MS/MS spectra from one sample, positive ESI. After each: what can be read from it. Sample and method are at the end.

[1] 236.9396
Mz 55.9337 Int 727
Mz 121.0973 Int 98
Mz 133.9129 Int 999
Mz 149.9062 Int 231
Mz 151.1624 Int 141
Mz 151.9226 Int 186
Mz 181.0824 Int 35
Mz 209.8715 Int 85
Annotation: Reads as inorganic or metal-containing ion. (p = 0.80). RT 0.8 min.

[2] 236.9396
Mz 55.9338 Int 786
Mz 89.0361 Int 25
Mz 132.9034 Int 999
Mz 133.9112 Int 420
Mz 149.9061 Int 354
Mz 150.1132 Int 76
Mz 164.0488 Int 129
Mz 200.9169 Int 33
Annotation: Reads as inorganic or metal-containing ion. (p = 0.80). RT 0.8 min.

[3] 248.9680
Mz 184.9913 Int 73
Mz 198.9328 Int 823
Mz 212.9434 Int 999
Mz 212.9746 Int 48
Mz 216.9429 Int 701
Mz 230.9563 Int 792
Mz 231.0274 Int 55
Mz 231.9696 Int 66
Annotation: Reads as inorganic or metal-containing ion. (p = 0.80). RT 0.8 min.

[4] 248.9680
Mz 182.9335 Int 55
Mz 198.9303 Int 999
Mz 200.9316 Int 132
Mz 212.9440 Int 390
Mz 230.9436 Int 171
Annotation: Reads as inorganic or metal-containing ion. A better scan would help confirm this. (p = 0.78). RT 0.8 min.

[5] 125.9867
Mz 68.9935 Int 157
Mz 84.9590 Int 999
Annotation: Reads as inorganic or metal-containing ion. A better scan would help confirm this. (p = 0.63). RT 0.8 min.

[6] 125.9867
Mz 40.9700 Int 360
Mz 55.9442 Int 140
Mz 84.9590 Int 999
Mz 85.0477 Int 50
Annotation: Reads as inorganic or metal-containing ion. A better scan would help confirm this. (p = 0.77). RT 0.8 min.

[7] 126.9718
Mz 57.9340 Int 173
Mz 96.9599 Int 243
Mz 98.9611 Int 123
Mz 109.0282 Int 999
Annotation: Reads as inorganic or metal-containing ion. (p = 0.80). RT 0.8 min.

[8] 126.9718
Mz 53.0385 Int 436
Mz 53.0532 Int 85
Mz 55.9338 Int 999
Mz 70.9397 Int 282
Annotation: Best ion formula, uncertain: C3H5Cl2O+. A better scan would help confirm this. Much of the strong signal is not assigned to this ion. RT 0.8 min.

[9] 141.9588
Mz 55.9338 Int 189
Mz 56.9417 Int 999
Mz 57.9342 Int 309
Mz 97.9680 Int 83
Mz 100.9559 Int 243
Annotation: Reads as inorganic or metal-containing ion. A better scan would help confirm this. (p = 0.78). RT 0.8 min.

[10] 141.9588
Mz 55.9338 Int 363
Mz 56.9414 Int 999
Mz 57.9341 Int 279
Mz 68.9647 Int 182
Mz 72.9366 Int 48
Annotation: Reads as inorganic or metal-containing ion. (p = 0.80). RT 0.8 min.

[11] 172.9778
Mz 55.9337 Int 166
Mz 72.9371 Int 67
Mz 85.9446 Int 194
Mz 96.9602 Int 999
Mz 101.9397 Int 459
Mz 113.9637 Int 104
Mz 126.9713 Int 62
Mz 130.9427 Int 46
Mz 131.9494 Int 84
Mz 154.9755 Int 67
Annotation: Reads as inorganic or metal-containing ion. (p = 0.80). RT 0.8 min.

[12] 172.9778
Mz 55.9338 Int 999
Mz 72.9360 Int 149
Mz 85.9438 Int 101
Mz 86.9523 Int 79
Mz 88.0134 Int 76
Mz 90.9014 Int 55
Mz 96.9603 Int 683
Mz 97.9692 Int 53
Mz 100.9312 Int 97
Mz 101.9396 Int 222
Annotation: Reads as inorganic or metal-containing ion. (p = 0.80). RT 0.8 min.

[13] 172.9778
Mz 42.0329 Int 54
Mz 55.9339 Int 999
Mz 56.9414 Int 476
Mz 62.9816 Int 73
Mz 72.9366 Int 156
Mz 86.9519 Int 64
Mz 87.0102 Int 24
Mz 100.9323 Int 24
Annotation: Reads as inorganic or metal-containing ion. (p = 0.80). RT 0.9 min.

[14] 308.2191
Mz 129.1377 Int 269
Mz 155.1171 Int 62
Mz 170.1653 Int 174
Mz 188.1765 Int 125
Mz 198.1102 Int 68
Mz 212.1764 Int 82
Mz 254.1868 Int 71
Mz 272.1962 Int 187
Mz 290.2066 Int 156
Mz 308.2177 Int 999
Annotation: Precursor loses H2O to 290.2066, 2 H2O to 272.1962. Fragments with one fitting formula: 129.1377 C7H17N2+. RT 0.9 min.

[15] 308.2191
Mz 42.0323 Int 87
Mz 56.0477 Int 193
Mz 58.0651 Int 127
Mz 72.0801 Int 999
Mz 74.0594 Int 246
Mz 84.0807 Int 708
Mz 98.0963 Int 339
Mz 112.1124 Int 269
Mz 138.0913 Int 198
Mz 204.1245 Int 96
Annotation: Fragments with one fitting formula: 112.1124 C7H14N+, 98.0963 C6H12N+, 84.0807 C5H10N+, 74.0594 C3H8NO+, 72.0801 C4H10N+, 58.0651 C3H8N+. Commonly read as 84.0807 (lysine or pipecolate immonium), though other structures fit. RT 0.9 min.

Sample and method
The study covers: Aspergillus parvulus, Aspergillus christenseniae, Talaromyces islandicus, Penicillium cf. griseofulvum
Acquired on: 6545 Q-TOF LC/MS
Project: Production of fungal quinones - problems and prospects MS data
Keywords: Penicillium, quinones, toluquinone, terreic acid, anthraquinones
